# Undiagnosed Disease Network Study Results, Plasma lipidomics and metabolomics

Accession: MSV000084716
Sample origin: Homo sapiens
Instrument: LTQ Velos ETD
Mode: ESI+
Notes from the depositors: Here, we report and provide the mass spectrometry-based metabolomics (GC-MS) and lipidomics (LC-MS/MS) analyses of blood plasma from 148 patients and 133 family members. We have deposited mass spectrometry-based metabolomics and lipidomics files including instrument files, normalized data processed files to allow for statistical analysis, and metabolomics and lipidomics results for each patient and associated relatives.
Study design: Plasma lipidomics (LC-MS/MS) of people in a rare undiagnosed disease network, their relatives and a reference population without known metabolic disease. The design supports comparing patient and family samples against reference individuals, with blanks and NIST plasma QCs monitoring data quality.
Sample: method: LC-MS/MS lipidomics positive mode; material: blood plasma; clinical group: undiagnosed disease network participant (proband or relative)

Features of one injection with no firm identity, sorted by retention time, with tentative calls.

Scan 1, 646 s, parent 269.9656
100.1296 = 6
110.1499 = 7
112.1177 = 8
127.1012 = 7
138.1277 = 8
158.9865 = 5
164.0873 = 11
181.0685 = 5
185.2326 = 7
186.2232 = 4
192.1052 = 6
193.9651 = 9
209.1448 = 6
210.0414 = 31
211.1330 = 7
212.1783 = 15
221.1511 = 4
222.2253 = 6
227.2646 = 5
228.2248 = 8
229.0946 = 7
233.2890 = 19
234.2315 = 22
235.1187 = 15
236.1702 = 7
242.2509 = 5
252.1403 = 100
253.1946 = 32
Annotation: Reads as inorganic or metal-containing ion. A better scan would help confirm this.

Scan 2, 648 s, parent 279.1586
107.8725 = 1
138.9300 = 1
149.0233 = 100 = C8H5O3+
211.9007 = 1
211.9096 = 1
222.8513 = 1
229.9236 = 12
239.9217 = 5
274.2860 = 1
Annotation: C16H23O4+; most likely C16H22O4 as [M+H]+. No structure assigned. Likely class: Benzene and substituted derivatives.
Ranked candidates for C16H22O4 [M+H]+: Dibutyl phthalate, CCCCOC(=O)c1ccccc1C(=O)OCCCC (0.30); Diisobutyl phthalate, CC(C)COC(=O)c1ccccc1C(=O)OCC(C)C (0.08); MEHP, CCCCC(CC)COC(=O)c1ccccc1C(=O)O (0.05); Octyl hydrogen phthalate, CCCCCCCCOC(=O)c1ccccc1C(=O)O (0.05); something else (0.52)

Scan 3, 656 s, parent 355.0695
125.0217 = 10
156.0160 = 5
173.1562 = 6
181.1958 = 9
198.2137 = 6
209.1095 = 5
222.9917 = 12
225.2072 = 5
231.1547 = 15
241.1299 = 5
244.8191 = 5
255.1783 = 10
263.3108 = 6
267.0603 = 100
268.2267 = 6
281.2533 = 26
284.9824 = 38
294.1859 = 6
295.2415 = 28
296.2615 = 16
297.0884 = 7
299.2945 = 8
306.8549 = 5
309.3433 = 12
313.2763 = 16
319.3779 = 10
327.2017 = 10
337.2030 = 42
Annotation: Reads as siloxane background ion. A better scan would help confirm this.

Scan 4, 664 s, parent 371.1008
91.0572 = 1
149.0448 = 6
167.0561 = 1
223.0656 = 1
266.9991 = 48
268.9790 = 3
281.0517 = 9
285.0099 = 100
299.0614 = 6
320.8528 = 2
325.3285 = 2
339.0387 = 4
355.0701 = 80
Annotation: Reads as siloxane background ion. A better scan would help confirm this.

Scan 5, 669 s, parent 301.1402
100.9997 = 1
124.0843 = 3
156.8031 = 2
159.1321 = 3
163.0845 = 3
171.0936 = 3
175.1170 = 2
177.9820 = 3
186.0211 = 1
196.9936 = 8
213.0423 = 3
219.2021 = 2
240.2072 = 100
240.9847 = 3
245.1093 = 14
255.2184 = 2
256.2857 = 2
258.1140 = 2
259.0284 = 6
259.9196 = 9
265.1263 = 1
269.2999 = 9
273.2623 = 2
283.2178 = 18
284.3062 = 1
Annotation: Ion formula probably C16H22NaO4+. A better scan would help confirm this. Some main peaks are unassigned, so the spectrum may be mixed.

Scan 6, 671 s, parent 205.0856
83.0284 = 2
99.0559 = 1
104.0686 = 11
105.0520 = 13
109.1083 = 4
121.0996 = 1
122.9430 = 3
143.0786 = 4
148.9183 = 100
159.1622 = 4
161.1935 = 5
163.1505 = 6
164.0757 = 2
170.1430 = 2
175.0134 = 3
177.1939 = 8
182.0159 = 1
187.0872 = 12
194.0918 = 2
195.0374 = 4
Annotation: The ion is C12H13O3+. A better scan would help confirm this. Some main peaks are unassigned, so the spectrum may be mixed.

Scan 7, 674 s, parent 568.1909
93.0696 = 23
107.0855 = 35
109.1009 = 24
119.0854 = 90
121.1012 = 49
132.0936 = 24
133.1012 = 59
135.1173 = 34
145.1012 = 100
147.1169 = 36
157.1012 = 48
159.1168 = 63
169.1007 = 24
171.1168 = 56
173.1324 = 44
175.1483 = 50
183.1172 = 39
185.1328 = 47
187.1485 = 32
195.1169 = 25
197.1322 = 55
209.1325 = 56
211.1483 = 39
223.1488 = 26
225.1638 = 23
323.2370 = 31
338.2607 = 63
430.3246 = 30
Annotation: Reads as siloxane background ion. A better scan would help confirm this.

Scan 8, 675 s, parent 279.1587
95.0851 = 3
109.1016 = 1
123.1172 = 2
149.0233 = 100 = C8H5O3+
229.9240 = 11
239.8982 = 1
239.9214 = 5
249.9011 = 2
Annotation: C16H23O4+; most likely C16H22O4 as [M+H]+. No structure assigned. Likely class: Benzene and substituted derivatives.
Ranked candidates for C16H22O4 [M+H]+: Dibutyl phthalate, CCCCOC(=O)c1ccccc1C(=O)OCCCC (0.30); Diisobutyl phthalate, CC(C)COC(=O)c1ccccc1C(=O)OCC(C)C (0.08); MEHP, CCCCC(CC)COC(=O)c1ccccc1C(=O)O (0.05); Octyl hydrogen phthalate, CCCCCCCCOC(=O)c1ccccc1C(=O)O (0.05); something else (0.52)

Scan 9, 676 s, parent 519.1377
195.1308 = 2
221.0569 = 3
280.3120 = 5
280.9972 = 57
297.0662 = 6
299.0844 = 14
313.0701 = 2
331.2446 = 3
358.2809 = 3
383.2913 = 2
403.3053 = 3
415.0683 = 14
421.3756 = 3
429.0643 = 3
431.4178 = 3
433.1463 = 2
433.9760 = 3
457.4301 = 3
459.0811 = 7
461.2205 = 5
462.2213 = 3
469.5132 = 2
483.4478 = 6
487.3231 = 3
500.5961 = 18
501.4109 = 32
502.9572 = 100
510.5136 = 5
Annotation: Reads as siloxane background ion. A better scan would help confirm this.

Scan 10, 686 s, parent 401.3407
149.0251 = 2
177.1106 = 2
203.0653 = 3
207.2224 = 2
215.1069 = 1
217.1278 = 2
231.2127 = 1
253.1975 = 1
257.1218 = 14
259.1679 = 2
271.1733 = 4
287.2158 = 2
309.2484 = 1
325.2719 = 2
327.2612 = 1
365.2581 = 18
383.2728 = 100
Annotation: The ion is C27H45O2+. A better scan would help confirm this. Some main peaks are unassigned, so the spectrum may be mixed.

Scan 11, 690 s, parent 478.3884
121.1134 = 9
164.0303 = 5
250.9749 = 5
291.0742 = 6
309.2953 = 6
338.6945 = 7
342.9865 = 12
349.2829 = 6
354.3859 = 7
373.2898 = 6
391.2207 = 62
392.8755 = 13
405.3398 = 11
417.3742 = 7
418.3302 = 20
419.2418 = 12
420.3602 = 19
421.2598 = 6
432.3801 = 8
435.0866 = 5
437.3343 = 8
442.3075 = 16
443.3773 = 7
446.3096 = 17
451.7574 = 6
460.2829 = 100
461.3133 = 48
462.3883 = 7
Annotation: Ion formula probably C29H52NO4+. Some main peaks are unassigned, so the spectrum may be mixed.

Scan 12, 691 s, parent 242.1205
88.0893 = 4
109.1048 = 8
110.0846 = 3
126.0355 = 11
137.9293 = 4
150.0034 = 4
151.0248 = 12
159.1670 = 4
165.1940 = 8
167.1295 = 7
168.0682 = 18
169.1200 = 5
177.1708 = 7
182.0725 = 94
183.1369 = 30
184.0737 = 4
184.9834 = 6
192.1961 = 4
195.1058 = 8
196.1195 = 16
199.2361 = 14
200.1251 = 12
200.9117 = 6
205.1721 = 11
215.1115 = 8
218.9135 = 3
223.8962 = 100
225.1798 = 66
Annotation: Ion formula probably C12H20NO2S+. A better scan would help confirm this. Some main peaks are unassigned, so the spectrum may be mixed.

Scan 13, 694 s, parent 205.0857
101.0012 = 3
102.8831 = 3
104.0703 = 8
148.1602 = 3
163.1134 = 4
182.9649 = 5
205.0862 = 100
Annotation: Ion formula probably C12H13O3+. A better scan would help confirm this.

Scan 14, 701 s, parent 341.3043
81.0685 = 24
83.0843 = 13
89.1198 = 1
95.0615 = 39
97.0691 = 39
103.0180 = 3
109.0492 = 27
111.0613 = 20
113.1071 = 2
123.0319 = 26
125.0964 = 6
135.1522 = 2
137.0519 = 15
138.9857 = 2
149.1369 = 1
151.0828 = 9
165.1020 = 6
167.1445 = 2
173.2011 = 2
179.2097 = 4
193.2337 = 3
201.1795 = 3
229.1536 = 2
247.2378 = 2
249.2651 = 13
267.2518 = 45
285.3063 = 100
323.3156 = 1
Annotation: Ion formula probably C21H41O3+. A better scan would help confirm this. Some main peaks are unassigned, so the spectrum may be mixed.

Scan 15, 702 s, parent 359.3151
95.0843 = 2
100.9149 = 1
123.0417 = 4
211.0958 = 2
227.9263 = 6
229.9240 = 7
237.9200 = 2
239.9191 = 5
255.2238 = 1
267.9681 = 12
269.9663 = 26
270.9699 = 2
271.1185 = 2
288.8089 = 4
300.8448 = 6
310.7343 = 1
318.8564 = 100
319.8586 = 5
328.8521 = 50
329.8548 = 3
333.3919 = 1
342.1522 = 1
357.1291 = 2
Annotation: Ion formula probably C21H43O4+. A better scan would help confirm this. Some main peaks are unassigned, so the spectrum may be mixed.

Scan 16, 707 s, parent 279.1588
95.0853 = 1
124.8576 = 1
149.0234 = 100 = C8H5O3+
197.1940 = 1
220.9211 = 1
229.9237 = 11
239.9212 = 3
279.1590 = 2 = C16H23O4+ precursor
Annotation: C16H23O4+; most likely C16H22O4 as [M+H]+. No structure assigned. Likely class: Benzene and substituted derivatives.
Ranked candidates for C16H22O4 [M+H]+: Dibutyl phthalate, CCCCOC(=O)c1ccccc1C(=O)OCCCC (0.30); Diisobutyl phthalate, CC(C)COC(=O)c1ccccc1C(=O)OCC(C)C (0.08); MEHP, CCCCC(CC)COC(=O)c1ccccc1C(=O)O (0.05); Octyl hydrogen phthalate, CCCCCCCCOC(=O)c1ccccc1C(=O)O (0.05); something else (0.52)

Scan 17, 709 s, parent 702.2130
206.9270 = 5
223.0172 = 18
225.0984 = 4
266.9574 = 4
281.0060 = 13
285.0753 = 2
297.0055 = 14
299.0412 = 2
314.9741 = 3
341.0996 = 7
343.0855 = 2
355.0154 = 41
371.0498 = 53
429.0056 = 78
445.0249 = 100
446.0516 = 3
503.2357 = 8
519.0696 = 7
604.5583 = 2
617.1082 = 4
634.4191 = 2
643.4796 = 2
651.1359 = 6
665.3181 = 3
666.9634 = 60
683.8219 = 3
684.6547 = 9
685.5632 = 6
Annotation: Reads as siloxane background ion. A better scan would help confirm this.

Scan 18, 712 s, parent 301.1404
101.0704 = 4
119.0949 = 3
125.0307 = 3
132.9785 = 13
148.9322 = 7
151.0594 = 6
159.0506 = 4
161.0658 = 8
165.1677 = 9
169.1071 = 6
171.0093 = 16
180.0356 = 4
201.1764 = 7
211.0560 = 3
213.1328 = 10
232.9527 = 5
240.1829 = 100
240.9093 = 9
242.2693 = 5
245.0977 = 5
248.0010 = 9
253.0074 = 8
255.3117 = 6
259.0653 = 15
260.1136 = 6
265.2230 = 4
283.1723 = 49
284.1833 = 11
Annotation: Ion formula probably C16H22NaO4+. A better scan would help confirm this. Some main peaks are unassigned, so the spectrum may be mixed.

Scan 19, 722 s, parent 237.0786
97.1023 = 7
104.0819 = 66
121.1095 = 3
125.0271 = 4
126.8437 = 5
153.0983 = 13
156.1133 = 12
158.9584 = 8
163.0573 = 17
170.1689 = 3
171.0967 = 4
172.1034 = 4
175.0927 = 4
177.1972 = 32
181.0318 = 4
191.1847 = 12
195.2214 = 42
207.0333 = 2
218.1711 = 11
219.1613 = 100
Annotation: No annotation.
